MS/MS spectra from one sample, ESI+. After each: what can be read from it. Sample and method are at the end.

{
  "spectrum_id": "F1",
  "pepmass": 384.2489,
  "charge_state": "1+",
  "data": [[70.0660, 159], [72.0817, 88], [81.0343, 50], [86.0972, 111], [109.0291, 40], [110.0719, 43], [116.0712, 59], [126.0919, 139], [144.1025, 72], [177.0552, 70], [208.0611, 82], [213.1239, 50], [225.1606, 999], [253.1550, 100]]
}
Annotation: Likely formula C19H33N3O5 ([M+H]+, ion C19H34N3O5+). Estimated probability 0.82. RT = 444 s.
Peak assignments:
  70.0660 C4H8N+
  72.0817 C4H10N+
  81.0343 C5H5O+
  86.0972 C5H12N+
  110.0719 C5H8N3+
  116.0712 C5H10NO2+
  126.0919 C7H12NO+
  144.1025 C7H14NO2+
  177.0552 C10H9O3+
  208.0611 C10H10NO4+
  213.1239 C10H17N2O3+
  225.1606 C12H21N2O2+
  253.1550 C13H21N2O3+

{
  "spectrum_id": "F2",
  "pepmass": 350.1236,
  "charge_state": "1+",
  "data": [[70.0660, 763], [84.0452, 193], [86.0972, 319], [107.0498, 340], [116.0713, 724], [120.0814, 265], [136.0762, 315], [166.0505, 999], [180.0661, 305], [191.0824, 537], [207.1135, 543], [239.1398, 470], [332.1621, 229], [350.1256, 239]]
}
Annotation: Ion formula probably C17H20NO7+. Estimated probability 0.82. RT = 444 s.
Peak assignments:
  70.0660 C4H8N+
  84.0452 C4H6NO+
  86.0972 C5H12N+
  107.0498 C7H7O+
  116.0713 C5H10NO2+
  120.0814 C8H10N+
  136.0762 C8H10NO+
  166.0505 C8H8NO3+
  180.0661 C9H10NO3+
  350.1256 precursor

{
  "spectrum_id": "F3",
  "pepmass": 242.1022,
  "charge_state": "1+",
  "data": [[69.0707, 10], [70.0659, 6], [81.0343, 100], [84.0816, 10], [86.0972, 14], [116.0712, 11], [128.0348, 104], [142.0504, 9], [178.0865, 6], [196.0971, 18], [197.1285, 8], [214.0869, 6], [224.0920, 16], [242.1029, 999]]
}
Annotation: [M+H]+ of C11H15NO5, probably O=C(O)CCCC(NCc1ccco1)C(=O)O. Estimated probability 0.81. RT = 444 s.
Candidates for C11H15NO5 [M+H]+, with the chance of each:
  O=C(O)CCCC(NCc1ccco1)C(=O)O (81%)
  not listed (19%)
Peak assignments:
  69.0707 C5H9+
  70.0659 C4H8N+
  81.0343 C5H5O+ (*Cc1ccco1)
  84.0816 C5H10N+
  86.0972 C5H12N+
  116.0712 C5H10NO2+
  128.0348 C5H6NO3+
  142.0504 C6H8NO3+
  178.0865 C10H12NO2+ loss of CH2O2 + H2O
  196.0971 C10H14NO3+ loss of CH2O2
  224.0920 C11H14NO4+ loss of H2O
  242.1029 precursor

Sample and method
Source given for the study: cereal vinegar sediment (food)
MS platform: Q Exactive HF-X
Study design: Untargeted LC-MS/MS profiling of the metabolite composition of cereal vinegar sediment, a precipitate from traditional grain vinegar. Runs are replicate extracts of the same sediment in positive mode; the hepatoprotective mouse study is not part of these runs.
Extract: 80% methanol
Material: cereal vinegar sediment
Method: positive mode, HSS T3, Q Exactive HF-X
Data set: LC-MS raw data for cereal vinegar sediments
Accession: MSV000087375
